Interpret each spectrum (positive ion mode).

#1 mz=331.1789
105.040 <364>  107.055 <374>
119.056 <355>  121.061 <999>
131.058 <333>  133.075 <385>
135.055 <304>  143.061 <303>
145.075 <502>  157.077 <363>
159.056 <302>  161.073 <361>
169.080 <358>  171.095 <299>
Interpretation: No annotation. Retention time: 0.8 min.

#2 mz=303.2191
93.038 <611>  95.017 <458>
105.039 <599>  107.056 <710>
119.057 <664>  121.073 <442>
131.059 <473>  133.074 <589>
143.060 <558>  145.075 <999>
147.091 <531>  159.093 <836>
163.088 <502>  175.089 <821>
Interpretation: No annotation. Retention time: 0.9 min.

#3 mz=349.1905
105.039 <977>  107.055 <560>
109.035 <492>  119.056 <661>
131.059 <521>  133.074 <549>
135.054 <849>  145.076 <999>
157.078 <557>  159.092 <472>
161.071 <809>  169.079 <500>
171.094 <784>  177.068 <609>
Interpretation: No annotation. Retention time: 1.8 min.

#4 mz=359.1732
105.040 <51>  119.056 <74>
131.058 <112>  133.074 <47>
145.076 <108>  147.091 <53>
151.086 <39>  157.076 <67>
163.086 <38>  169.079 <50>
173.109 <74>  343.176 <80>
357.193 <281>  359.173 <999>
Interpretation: Small ions: 151.086 C8H11N2O+. Retention time: 2.4 min.

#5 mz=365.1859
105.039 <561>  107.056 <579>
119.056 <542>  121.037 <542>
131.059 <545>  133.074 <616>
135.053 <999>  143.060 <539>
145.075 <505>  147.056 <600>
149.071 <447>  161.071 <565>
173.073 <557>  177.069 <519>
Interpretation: Unassigned. Retention time: 1.4 min.

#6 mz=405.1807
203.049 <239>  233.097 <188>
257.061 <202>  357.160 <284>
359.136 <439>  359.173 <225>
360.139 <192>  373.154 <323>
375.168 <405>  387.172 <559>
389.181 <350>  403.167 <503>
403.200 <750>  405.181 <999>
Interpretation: Mass differences fit CH4O to 373.154, CH2O2 to 359.173. Retention time: 1.7 min.

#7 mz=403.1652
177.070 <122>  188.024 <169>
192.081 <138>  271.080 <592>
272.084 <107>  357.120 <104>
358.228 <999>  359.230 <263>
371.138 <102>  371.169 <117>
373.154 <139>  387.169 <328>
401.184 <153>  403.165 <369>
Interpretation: Mass differences fit CH2O to 373.154, CH4O to 371.138. Retention time: 1.4 min.

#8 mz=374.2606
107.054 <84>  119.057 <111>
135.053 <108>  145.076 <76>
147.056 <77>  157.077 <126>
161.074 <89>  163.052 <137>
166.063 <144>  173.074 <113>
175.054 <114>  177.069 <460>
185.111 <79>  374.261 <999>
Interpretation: Unassigned. Retention time: 2.1 min.

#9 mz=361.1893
105.039 <21>  119.057 <28>(C5H8N2Na+)
133.073 <17>  135.054 <18>(C7H7N2O+)
143.060 <28>  155.060 <15>
157.077 <15>  171.094 <14>
177.068 <15>  189.069 <14>
343.178 <410>(C21H24N2NaO+)  344.180 <66>
359.172 <44>  361.189 <999>(precursor)
Interpretation: Best ion formula, uncertain: C21H26N2NaO2+. Retention time: 1.6 min.

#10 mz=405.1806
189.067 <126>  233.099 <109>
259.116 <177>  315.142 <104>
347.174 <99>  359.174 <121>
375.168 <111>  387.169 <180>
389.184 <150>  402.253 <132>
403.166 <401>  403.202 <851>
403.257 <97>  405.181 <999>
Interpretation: Best ion formula, uncertain: C24H25N2O4+. A better scan would help confirm this. Retention time: 0.9 min.

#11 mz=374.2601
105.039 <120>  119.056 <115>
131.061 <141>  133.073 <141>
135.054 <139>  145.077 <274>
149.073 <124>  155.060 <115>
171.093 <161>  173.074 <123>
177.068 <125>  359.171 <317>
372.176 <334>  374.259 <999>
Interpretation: No annotation. Retention time: 1.0 min.

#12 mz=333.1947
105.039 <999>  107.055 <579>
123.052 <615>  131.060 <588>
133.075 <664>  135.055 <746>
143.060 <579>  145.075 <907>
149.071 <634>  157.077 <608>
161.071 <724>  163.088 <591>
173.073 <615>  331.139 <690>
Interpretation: Not annotated. Retention time: 1.8 min.

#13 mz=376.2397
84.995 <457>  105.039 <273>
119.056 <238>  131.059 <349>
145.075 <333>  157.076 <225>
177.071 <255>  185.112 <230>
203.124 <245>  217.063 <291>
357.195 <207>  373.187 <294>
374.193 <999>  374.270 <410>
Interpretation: No annotation. Retention time: 2.0 min.

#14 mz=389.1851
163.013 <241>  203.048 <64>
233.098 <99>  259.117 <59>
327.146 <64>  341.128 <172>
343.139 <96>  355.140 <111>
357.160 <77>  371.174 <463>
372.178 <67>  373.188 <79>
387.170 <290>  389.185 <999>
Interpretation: Mass differences fit H2O to 371.174. Retention time: 2.2 min.

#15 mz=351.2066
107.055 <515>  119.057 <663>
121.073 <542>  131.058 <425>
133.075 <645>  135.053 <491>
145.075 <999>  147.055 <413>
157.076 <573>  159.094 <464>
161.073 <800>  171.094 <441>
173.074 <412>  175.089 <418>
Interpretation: Unassigned. Retention time: 1.3 min.

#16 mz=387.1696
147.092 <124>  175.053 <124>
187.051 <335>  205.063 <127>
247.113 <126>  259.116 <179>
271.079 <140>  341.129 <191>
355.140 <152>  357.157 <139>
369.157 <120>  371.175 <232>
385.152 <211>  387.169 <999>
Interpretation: Mass differences fit CH2O to 357.157. Retention time: 1.4 min.

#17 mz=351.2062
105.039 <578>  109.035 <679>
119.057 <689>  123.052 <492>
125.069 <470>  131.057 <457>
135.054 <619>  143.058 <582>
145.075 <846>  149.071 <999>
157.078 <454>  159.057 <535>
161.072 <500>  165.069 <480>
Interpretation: Unassigned. Retention time: 2.1 min.

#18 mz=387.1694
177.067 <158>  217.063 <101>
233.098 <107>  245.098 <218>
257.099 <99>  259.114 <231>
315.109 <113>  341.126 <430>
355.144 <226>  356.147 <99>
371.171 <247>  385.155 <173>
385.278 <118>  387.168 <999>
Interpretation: Mass differences fit C2H6O to 341.126. Retention time: 1.9 min.

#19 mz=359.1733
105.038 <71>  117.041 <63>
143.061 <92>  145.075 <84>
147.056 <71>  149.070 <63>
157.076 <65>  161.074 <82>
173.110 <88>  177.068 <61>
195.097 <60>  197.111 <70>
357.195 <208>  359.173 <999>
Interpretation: Unassigned. Retention time: 1.1 min.

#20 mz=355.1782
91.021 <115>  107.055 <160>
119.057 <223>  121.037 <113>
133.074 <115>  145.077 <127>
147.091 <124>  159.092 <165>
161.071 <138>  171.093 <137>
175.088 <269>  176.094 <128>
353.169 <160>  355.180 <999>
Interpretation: No annotation. Retention time: 2.5 min.

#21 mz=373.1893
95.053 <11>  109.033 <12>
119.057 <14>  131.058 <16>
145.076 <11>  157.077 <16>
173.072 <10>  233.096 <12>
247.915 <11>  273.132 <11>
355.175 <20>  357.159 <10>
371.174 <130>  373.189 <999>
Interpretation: Candidate ion formulas, none certain: C17H30N2O5P+ (score 0.11, explains 54%). Retention time: 1.7 min.

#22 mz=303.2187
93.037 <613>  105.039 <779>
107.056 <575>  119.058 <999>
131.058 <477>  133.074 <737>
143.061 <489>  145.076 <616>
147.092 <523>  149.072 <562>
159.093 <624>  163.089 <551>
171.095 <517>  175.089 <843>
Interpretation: Unknown. Retention time: 2.2 min.

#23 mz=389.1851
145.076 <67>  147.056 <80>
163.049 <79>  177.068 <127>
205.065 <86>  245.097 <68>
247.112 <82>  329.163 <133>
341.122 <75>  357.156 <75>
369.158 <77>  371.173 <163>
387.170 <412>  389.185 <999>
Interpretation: Best ion formula, uncertain: C19H26ClN6O+. A better scan would help confirm this. Retention time: 1.4 min.

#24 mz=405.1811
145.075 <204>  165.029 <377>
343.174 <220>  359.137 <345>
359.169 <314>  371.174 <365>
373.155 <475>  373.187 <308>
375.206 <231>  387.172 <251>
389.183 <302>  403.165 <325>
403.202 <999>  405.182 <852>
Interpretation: Mass differences fit CH4O to 373.155. Retention time: 2.3 min.

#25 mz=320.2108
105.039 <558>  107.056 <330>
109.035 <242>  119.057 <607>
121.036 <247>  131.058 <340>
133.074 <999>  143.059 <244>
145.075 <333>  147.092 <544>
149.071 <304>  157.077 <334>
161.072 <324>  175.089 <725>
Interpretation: Unknown. Retention time: 2.6 min.

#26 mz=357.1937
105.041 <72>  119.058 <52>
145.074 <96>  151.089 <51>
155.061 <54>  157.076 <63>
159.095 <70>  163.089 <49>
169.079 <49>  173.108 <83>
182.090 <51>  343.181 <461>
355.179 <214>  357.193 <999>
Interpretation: Small ions: 173.108 C11H13N2+, 155.061 C10H7N2+. Retention time: 1.6 min.

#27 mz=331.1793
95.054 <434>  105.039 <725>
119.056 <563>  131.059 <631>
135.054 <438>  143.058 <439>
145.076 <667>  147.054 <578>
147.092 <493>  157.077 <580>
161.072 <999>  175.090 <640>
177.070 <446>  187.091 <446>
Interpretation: Unknown. Retention time: 1.9 min.

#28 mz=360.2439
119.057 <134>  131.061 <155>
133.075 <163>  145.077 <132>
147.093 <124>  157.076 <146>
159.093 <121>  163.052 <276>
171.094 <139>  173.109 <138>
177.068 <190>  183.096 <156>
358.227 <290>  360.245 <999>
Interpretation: No confident match or formula. Retention time: 1.2 min.

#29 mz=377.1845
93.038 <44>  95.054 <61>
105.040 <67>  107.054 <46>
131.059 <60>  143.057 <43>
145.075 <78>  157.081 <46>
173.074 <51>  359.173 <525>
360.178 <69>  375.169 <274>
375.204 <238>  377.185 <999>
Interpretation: Mass differences fit H2O to 359.173. Retention time: 1.0 min.

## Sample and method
Organism: Sarcophyton glaucum
Instrument: maXis
Extract: dichloromethane-methanol (1:1)
Genotype: clade D
Method: C18 reverse phase, ESI positive, maXis
Material: soft coral tissue, dried
Latitude and longitude as deposited: 7.54 N, 134.47 E
Study: Sarcophyton coral samples from Palau
